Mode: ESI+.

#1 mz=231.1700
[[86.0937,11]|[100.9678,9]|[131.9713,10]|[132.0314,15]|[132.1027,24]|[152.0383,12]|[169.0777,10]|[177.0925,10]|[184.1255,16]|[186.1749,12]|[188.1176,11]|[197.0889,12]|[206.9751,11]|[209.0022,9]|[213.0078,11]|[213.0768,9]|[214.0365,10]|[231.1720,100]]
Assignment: Best ion formula, uncertain: C11H23N2O3+. A better scan would help confirm this. Retention 1.0 min.

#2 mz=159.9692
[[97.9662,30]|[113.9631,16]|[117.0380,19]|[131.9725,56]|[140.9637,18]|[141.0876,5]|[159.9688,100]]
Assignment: Reads as inorganic or metal-containing ion. Retention 1.0 min.

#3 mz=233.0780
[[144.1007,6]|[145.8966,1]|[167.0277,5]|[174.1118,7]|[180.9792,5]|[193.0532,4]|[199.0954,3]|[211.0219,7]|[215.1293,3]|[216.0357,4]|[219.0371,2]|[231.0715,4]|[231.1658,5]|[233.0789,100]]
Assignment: Best ion formula, uncertain: C11H14NaO4+. Retention 1.0 min.

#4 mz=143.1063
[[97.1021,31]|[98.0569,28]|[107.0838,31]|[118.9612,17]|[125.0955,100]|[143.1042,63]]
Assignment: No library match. Formula: undetermined. Neutral losses: H2O to 125.0955, CH2O2 to 97.1021. Small ions: 97.1021 C7H13+. Retention 1.0 min.

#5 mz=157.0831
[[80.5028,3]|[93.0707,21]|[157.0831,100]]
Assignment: Best ion formula, uncertain: C6H14NaO3+. This ion alone may not settle the call. Retention 1.0 min.

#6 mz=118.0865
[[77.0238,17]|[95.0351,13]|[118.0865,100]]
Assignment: Best ion formula, uncertain: C5H12NO2+. Retention 1.3 min.

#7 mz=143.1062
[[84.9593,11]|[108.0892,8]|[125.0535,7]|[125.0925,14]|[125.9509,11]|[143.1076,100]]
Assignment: Likely formula C8H14O2 ([M+H]+, ion C8H15O2+). Retention 1.5 min.

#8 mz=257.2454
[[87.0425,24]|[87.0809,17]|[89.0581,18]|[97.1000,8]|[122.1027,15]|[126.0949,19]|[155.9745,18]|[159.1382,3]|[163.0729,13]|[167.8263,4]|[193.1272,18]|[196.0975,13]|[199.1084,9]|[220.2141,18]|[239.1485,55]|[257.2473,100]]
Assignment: Best ion formula, uncertain: C16H33O2+. A better scan would help confirm this. Much of the strong signal is not assigned to this ion. Retention 1.5 min.

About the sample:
Source: Homo sapiens
Mass spectrometer: maXis
Preparation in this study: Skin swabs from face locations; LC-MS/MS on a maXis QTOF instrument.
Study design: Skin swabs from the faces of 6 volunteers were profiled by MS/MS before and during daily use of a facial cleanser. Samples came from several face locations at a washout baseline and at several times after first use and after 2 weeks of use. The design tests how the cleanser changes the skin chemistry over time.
Sample metadata: treatment: no cleanser (washout, water only); time: end of washout, week 4; material: facial skin swab
Data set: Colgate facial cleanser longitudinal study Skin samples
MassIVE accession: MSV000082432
